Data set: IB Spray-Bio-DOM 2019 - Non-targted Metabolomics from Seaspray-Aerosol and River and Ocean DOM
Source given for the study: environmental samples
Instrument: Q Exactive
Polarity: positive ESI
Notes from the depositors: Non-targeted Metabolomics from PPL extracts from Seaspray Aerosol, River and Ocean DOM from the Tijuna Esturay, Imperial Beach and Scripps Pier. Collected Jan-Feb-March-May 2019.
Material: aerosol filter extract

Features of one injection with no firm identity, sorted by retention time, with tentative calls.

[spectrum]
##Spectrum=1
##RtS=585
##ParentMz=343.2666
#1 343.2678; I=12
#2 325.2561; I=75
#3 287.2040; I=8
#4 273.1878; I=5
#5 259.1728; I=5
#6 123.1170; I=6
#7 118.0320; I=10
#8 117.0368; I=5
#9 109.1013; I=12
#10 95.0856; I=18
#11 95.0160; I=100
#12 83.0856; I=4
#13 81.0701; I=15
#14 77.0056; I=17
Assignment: C20H39O2S+; most likely C20H38O2S as [M+H]+. No structure assigned.
Possible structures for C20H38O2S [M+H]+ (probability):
CCCCCC=CCC=CCCCCCCCCS(=O)CCO (in silico), p=0.18
not listed, p=0.82
Peak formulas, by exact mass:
77.0056 = C2H5OS+
81.0701 = C6H9+
83.0856 = C6H11+
95.0160 = C2H7O2S+
95.0856 = C7H11+
109.1013 = C8H13+
117.0368 = C5H9OS+
123.1170 = C9H15+
259.1728 = C14H27O2S+ (C6H12 lost)
273.1878 = C15H29O2S+ (C5H10 lost)
287.2040 = C16H31O2S+ (C4H8 lost)
325.2561 = C20H37OS+ (H2O lost)
343.2678 = precursor

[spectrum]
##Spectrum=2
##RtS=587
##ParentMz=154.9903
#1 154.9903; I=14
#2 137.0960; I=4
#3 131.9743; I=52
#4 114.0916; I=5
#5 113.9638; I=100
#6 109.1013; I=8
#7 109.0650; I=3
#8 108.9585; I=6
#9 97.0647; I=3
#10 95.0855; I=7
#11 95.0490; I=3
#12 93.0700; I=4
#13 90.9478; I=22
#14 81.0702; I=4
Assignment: Reads as iron adduct ion (FeC4H7N2O+).

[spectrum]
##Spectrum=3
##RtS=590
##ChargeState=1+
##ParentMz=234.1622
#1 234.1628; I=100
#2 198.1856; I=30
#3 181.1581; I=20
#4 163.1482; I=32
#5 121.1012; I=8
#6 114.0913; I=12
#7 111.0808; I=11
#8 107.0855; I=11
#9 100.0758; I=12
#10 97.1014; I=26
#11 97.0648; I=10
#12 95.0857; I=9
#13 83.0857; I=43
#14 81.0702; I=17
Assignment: Tentatively 12-chlorododecanamide, NC(=O)CCCCCCCCCCCCl or a related isomer (C12H24ClNO, [M+H]+).
Possible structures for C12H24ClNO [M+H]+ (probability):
12-chlorododecanamide, NC(=O)CCCCCCCCCCCCl, p=0.66
not listed, p=0.34
Peak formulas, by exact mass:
81.0702 = C6H9+
83.0857 = C6H11+
95.0857 = C7H11+
97.0648 = C6H9O+
97.1014 = C7H13+
100.0758 = C5H10NO+
107.0855 = C8H11+
111.0808 = C7H11O+
114.0913 = C6H12NO+
121.1012 = C9H13+
198.1856 = C12H24NO+ (HCl lost)
234.1628 = precursor

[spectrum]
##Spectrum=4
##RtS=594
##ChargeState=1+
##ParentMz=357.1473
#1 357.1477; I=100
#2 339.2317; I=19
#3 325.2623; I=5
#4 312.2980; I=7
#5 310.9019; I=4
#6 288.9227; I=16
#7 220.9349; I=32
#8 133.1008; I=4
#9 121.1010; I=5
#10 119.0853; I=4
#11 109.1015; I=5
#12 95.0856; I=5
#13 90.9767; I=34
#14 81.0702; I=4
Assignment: Small ions: 121.1010 C9H13+, 119.0853 C9H11+, 109.1015 C8H13+, 95.0856 C7H11+, 81.0702 C6H9+. No formula scored well. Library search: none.

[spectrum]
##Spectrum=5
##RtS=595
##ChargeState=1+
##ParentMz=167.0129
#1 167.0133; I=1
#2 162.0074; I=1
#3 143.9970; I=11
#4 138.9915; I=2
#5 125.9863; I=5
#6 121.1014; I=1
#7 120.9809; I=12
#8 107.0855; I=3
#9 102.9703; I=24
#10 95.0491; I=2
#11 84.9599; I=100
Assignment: Likely inorganic or metal-containing ion.

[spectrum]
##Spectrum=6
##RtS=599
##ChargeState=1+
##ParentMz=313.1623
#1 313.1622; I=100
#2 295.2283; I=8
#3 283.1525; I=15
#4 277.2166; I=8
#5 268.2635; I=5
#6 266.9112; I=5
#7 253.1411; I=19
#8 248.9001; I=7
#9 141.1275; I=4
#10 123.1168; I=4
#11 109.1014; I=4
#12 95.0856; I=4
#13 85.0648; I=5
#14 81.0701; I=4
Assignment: C14H26NaO6+; most likely C14H26O6 as [M+Na]+. No structure assigned.
Peak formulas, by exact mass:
81.0701 = C6H9+
85.0648 = C5H9O+
95.0856 = C7H11+
109.1014 = C8H13+
123.1168 = C9H15+
141.1275 = C9H17O+
253.1411 = C12H22NaO4+ (C2H4O2 lost)
283.1525 = C13H24NaO5+ (CH2O lost)
313.1622 = precursor

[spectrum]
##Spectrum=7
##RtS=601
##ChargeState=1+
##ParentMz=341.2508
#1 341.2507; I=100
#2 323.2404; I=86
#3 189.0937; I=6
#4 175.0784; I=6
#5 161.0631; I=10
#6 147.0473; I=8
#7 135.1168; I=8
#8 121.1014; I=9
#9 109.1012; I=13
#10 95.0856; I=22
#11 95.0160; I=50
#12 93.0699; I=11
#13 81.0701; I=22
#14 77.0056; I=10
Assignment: Neutral losses: H2O to 323.2404. Formula candidates: C20H37O2S+ (score 0.80, explains 87%). Under C20H37O2S+: fragment formulas: 323.2404 C20H35OS+, 189.0937 C9H17O2S+, 175.0784 C8H15O2S+, 161.0631 C7H13O2S+, 147.0473 C6H11O2S+, 135.1168 C10H15+, 121.1014 C9H13+, 109.1012 C8H13+, 95.0856 C7H11+, 95.0160 C2H7O2S+, 93.0699 C7H9+, 81.0701 C6H9+, 77.0056 C2H5OS+. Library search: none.

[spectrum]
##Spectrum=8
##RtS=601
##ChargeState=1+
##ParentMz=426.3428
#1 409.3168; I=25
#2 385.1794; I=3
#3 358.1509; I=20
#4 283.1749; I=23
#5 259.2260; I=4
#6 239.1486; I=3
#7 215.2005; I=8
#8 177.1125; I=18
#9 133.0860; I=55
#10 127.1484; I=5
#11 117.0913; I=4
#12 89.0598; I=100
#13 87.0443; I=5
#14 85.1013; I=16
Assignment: Tentatively CCCCCCCCCOCCOCCOCCOCCOCCOCCO (C21H44O7, [M+NH4]+). Likely class: Organooxygen compounds.
Possible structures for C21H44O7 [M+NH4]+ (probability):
CCCCCCCCCOCCOCCOCCOCCOCCOCCO, p=0.65
not listed, p=0.35
Peak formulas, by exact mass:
85.1013 = C6H13+
87.0443 = C4H7O2+
89.0598 = C4H9O2+
127.1484 = C9H19+
133.0860 = C6H13O3+
177.1125 = C8H17O4+
215.2005 = C13H27O2+
283.1749 = C12H27O7+
409.3168 = C21H45O7+ (NH3 lost)

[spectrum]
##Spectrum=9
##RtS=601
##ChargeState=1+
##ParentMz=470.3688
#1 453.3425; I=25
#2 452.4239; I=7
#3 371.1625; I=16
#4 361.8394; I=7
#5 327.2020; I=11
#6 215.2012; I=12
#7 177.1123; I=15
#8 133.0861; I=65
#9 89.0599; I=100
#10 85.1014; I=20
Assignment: Tentatively CCCCCCCCCOCCOCCOCCOCCOCCOCCOCCO (C23H48O8, [M+NH4]+). Likely class: Organooxygen compounds.
Possible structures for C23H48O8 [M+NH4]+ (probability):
CCCCCCCCCOCCOCCOCCOCCOCCOCCOCCO, p=0.61
not listed, p=0.39
Peak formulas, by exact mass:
85.1014 = C6H13+
89.0599 = C4H9O2+
133.0861 = C6H13O3+
177.1123 = C8H17O4+
215.2012 = C13H27O2+
327.2020 = C14H31O8+
453.3425 = C23H49O8+ (NH3 lost)

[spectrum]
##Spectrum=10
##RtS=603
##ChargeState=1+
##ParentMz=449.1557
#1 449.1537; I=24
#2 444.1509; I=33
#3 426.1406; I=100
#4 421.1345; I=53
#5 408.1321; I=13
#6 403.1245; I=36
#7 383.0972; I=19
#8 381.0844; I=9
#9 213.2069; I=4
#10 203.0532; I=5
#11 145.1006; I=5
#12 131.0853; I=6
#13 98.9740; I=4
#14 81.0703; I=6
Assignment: Small ions: 131.0853 C10H11+, 81.0703 C6H9+. No formula scored well. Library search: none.

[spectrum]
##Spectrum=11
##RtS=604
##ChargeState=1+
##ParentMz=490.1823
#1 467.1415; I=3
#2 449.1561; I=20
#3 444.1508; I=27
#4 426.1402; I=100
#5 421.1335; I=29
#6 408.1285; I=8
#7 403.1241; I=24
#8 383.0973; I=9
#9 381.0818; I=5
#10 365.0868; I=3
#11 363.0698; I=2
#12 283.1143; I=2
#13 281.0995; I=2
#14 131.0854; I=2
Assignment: Likely metal adduct ion.

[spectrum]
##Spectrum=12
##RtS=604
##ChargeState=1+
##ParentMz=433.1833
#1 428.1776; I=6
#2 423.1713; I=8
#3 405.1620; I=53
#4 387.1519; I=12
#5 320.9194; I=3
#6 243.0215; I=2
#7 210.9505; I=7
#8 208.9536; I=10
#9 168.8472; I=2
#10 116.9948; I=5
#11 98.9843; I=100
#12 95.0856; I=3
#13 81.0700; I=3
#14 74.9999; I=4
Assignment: Ion formula probably C21H30NaO8+. This ion alone may not settle the call.

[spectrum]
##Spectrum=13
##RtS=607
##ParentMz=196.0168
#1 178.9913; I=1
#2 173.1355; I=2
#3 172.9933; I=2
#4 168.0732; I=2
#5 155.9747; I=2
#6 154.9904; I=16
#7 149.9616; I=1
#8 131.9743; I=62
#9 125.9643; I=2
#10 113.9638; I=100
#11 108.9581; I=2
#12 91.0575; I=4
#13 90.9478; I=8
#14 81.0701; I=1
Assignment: Likely inorganic or metal-containing ion.

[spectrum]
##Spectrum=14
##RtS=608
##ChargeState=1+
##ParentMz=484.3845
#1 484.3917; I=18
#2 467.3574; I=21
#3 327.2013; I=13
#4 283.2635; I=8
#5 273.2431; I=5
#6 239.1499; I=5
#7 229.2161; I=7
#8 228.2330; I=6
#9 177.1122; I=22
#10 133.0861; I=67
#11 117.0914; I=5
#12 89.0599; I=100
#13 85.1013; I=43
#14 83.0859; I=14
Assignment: Tentatively CCCCCCCCCCOCCOCCOCCOCCOCCOCCOCCO or a related isomer (C24H50O8, [M+NH4]+). Likely class: Organooxygen compounds.
Possible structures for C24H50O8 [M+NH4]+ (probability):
CCCCCCCCCCOCCOCCOCCOCCOCCOCCOCCO, p=0.64
not listed, p=0.36
Peak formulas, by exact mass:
83.0859 = C6H11+
85.1013 = C6H13+
89.0599 = C4H9O2+
117.0914 = C6H13O2+
133.0861 = C6H13O3+
177.1122 = C8H17O4+
228.2330 = C14H30NO+
229.2161 = C14H29O2+
239.1499 = C10H23O6+
327.2013 = C14H31O8+
467.3574 = C24H51O8+ (NH3 lost)

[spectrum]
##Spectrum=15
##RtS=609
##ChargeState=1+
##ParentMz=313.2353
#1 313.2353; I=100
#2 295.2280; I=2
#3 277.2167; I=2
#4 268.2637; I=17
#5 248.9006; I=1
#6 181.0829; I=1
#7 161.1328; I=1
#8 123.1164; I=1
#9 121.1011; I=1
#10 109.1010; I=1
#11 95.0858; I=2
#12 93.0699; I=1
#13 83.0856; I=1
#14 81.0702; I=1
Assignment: Ion formula C16H34NaO4+; adduct and structure open. This ion alone may not settle the call.

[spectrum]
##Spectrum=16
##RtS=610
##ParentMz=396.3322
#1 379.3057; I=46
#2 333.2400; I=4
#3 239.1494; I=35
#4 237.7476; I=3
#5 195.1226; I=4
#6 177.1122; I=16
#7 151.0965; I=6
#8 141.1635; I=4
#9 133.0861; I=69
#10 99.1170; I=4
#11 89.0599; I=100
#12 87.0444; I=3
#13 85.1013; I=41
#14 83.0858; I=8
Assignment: Tentatively 2-[2-[2-[2-(2-decoxyethoxy)ethoxy]ethoxy]ethoxy]ethanol, CCCCCCCCCCOCCOCCOCCOCCOCCO or a related isomer (C20H42O6, [M+NH4]+). Likely class: Organooxygen compounds.
Possible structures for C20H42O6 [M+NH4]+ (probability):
2-[2-[2-[2-(2-decoxyethoxy)ethoxy]ethoxy]ethoxy]ethanol, CCCCCCCCCCOCCOCCOCCOCCOCCO, p=0.50
CCCCC(C)CCCCOCCOCCOCCOCCOCCO, p=0.06
CCCCCCC(C)CCOCCOCCOCCOCCOCCO, p=0.05
CC(C)CCCCCCCOCCOCCOCCOCCOCCO, p=0.04
CCCCCC(C)CCCOCCOCCOCCOCCOCCO, p=0.04
not listed, p=0.31
Peak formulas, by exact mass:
83.0858 = C6H11+
85.1013 = C6H13+
89.0599 = C4H9O2+
99.1170 = C7H15+
133.0861 = C6H13O3+
141.1635 = C10H21+
151.0965 = C6H15O4+
177.1122 = C8H17O4+
239.1494 = C10H23O6+
379.3057 = C20H43O6+ (NH3 lost)

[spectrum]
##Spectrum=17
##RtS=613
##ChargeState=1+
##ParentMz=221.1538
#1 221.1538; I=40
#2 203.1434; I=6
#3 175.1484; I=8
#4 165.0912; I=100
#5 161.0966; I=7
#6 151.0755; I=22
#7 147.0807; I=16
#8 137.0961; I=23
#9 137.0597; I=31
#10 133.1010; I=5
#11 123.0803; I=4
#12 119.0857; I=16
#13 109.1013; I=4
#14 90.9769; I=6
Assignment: Tentatively 2,6-Di-tert-butyl-1,4-benzoquinone, CC(C)(C)C1=CC(=O)C=C(C(C)(C)C)C1=O (C14H20O2, [M+H]+).
Possible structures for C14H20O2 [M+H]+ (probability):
2,6-Di-tert-butyl-1,4-benzoquinone, CC(C)(C)C1=CC(=O)C=C(C(C)(C)C)C1=O, p=0.62
CC(C)(C)C1=CC(=O)C(C(C)(C)C)=CC1=O, p=0.07
2,2,5,7,8-Pentamethyl-6-chromanol, Cc1c(C)c2c(c(C)c1O)CCC(C)(C)O2, p=0.06
2,6-di(butan-2-yl)cyclohexa-2,5-diene-1,4-dione, CCC(C)C1=CC(=O)C=C(C(C)CC)C1=O, p=0.04
not listed, p=0.21
Peak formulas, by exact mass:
109.1013 = C8H13+
119.0857 = C9H11+
133.1010 = C10H13+ (C4H8O2 lost)
137.0597 = C8H9O2+ (C6H12 lost)
137.0961 = C9H13O+ (C5H8O lost)
147.0807 = C10H11O+ (C4H10O lost)
151.0755 = C9H11O2+ (C5H10 lost)
161.0966 = C11H13O+ (C3H8O lost)
165.0912 = C10H13O2+ (C4H8 lost)
175.1484 = C13H19+ (CH2O2 lost)
203.1434 = C14H19O+ (H2O lost)
221.1538 = precursor

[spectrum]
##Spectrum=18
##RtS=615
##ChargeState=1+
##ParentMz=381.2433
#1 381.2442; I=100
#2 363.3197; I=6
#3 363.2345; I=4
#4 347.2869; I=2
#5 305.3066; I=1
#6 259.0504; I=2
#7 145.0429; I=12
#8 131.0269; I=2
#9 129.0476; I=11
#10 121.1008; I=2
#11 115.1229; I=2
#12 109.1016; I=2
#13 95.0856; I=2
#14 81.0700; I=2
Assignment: Small ions: 115.1229 C6H15N2+, 109.1016 C8H13+, 95.0856 C7H11+, 81.0700 C6H9+. No formula scored well. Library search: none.

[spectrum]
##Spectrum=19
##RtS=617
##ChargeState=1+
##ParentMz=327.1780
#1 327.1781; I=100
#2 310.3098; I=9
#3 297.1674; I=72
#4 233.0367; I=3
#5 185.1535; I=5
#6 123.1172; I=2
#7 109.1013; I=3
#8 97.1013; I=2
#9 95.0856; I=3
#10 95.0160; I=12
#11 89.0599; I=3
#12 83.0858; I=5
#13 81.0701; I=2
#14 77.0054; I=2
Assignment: C15H28NaO6+; most likely C15H28O6 as [M+Na]+. No structure assigned.
Peak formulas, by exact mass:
83.0858 = C6H11+
89.0599 = C4H9O2+
109.1013 = C8H13+
185.1535 = C11H21O2+
297.1674 = C14H26NaO5+ (CH2O lost)
327.1781 = precursor

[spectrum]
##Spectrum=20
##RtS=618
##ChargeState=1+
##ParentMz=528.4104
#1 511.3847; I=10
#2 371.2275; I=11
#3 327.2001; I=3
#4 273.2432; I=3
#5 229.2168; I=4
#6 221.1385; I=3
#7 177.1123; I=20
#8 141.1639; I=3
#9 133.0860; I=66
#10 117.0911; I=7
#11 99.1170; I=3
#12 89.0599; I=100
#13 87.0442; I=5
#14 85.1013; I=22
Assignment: Tentatively CCCCCCCCCCOCCOCCOCCOCCOCCOCCOCCOCCO or a related isomer (C26H54O9, [M+NH4]+). Likely class: Organooxygen compounds.
Possible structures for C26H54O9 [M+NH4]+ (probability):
CCCCCCCCCCOCCOCCOCCOCCOCCOCCOCCOCCO, p=0.69
not listed, p=0.31
Peak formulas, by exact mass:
85.1013 = C6H13+
87.0442 = C4H7O2+
89.0599 = C4H9O2+
117.0911 = C6H13O2+
133.0860 = C6H13O3+
177.1123 = C8H17O4+
229.2168 = C14H29O2+
371.2275 = C16H35O9+
511.3847 = C26H55O9+ (NH3 lost)

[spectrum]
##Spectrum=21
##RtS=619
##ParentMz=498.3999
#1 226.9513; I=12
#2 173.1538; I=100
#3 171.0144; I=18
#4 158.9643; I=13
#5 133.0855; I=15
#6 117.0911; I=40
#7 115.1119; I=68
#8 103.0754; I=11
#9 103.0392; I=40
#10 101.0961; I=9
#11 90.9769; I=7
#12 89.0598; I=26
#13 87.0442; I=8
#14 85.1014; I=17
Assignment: C25H56NO8+; most likely C25H52O8 as [M+NH4]+. No structure assigned. Likely class: Organooxygen compounds.
Peak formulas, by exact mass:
85.1014 = C6H13+
87.0442 = C4H7O2+
89.0598 = C4H9O2+
101.0961 = C6H13O+
103.0392 = C4H7O3+
103.0754 = C5H11O2+
115.1119 = C7H15O+
117.0911 = C6H13O2+
133.0855 = C6H13O3+
171.0144 = C3H7O8+
173.1538 = C10H21O2+

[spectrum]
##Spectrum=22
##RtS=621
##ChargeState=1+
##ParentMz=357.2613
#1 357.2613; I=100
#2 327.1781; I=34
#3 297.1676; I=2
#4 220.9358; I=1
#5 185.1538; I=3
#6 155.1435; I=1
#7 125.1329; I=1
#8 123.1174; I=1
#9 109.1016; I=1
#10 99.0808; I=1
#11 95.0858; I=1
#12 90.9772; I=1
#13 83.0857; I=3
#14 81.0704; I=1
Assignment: Ion formula C18H38NaO5+; adduct and structure open. This ion alone may not settle the call.

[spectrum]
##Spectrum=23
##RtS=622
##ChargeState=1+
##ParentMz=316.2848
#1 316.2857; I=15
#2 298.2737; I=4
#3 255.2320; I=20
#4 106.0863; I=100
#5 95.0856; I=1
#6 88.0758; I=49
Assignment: Likely N,N-bis(2-hydroxyethyl)tetradecanamide, CCCCCCCCCCCCCC(=O)N(CCO)CCO or a close isomer (C18H37NO3, [M+H]+). Likely class: Fatty Acyls.
Possible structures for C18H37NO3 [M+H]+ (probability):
N,N-bis(2-hydroxyethyl)tetradecanamide, CCCCCCCCCCCCCC(=O)N(CCO)CCO, p=0.73
not listed, p=0.27
Peak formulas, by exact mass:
88.0758 = C4H10NO+
106.0863 = C4H12NO2+
255.2320 = C16H31O2+ (C2H7NO lost)
316.2857 = precursor

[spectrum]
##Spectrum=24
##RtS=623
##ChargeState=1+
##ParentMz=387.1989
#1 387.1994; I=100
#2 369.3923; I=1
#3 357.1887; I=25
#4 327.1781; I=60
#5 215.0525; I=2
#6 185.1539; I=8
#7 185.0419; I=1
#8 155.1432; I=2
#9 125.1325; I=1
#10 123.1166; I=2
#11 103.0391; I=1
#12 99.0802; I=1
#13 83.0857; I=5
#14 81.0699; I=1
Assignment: Ion formula probably C17H32NaO8+.
Peak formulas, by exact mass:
83.0857 = C6H11+
185.1539 = C11H21O2+
327.1781 = C15H28NaO6+ (C2H4O2 lost)
357.1887 = C16H30NaO7+ (CH2O lost)
387.1994 = precursor

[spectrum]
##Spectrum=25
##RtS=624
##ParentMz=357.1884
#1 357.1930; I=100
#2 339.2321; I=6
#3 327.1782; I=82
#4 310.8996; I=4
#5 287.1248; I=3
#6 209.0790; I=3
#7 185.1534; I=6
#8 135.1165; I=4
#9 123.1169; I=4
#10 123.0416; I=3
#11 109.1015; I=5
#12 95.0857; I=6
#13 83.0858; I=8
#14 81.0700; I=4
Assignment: Neutral losses: CH2O to 327.1782. Small ions: 109.1015 C8H13+, 95.0857 C7H11+, 83.0858 C6H11+, 81.0700 C6H9+. Formula candidates: C22H29O2S+ (score 0.42, explains 69%); C16H30NaO7+ (score 0.12, explains 80%). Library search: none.

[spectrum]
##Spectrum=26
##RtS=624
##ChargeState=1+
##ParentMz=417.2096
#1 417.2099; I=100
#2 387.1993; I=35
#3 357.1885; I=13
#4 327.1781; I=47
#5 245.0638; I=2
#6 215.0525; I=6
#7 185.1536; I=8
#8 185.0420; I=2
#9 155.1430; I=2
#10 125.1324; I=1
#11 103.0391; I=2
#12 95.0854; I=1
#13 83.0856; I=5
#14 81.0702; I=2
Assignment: C18H34NaO9+; most likely C18H34O9 as [M+Na]+. No structure assigned. This ion alone may not settle the call.
Peak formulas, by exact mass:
83.0856 = C6H11+
103.0391 = C4H7O3+
155.1430 = C10H19O+
185.0420 = C6H10NaO5+
185.1536 = C11H21O2+
215.0525 = C7H12NaO6+
245.0638 = C8H14NaO7+
327.1781 = C15H28NaO6+ (C3H6O3 lost)
357.1885 = C16H30NaO7+ (C2H4O2 lost)
387.1993 = C17H32NaO8+ (CH2O lost)
417.2099 = precursor

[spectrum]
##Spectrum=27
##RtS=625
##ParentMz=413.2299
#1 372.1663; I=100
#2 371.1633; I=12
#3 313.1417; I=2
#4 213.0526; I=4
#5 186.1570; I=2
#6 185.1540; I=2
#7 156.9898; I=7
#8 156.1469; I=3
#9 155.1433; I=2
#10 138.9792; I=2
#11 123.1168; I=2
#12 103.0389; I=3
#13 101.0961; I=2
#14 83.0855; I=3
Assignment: Ion formula C18H38O8P+; adduct and structure open. A better scan would help confirm this. Some main peaks are unassigned, so the spectrum may be mixed.

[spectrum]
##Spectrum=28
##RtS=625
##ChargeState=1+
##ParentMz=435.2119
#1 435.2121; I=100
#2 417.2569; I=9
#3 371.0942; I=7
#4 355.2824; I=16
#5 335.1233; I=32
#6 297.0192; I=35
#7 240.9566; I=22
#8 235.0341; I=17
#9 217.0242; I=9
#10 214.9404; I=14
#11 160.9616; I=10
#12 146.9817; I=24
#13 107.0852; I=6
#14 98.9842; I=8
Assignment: Ion formula probably C18H37NaO8P+.
Possible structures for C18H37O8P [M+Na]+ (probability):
bis(2-butoxyethyl) 2-(4-oxobutoxy)ethyl phosphate, CCCCOCCOP(=O)(OCCOCCCC)OCCOCCCC=O, p=0.26
not listed, p=0.74
Peak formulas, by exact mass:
107.0852 = C8H11+
146.9817 = C2H5NaO4P+
160.9616 = C2H3NaO5P+
217.0242 = C6H11NaO5P+
235.0341 = C6H13NaO6P+
335.1233 = C12H25NaO7P+
435.2121 = precursor

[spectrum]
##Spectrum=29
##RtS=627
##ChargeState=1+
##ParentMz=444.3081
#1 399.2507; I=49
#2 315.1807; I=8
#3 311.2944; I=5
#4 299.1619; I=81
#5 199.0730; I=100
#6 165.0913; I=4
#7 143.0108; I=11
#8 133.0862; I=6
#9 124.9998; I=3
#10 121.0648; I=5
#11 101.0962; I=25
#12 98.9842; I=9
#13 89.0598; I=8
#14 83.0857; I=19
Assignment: C20H47NO7P+; most likely C20H43O7P as [M+NH4]+. No structure assigned.
Possible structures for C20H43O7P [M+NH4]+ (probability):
CCCCCCOCCOP(=O)(OCCOCCCC)OCCOCCCC (in silico), p=0.10
not listed, p=0.90
Peak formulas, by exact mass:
83.0857 = C6H11+
89.0598 = C4H9O2+
98.9842 = H4O4P+
101.0962 = C6H13O+
121.0648 = C8H9O+
133.0862 = C6H13O3+
143.0108 = C2H8O5P+
165.0913 = C10H13O2+
199.0730 = C6H16O5P+
299.1619 = C12H28O6P+
399.2507 = C18H40O7P+ (C2H7N lost)
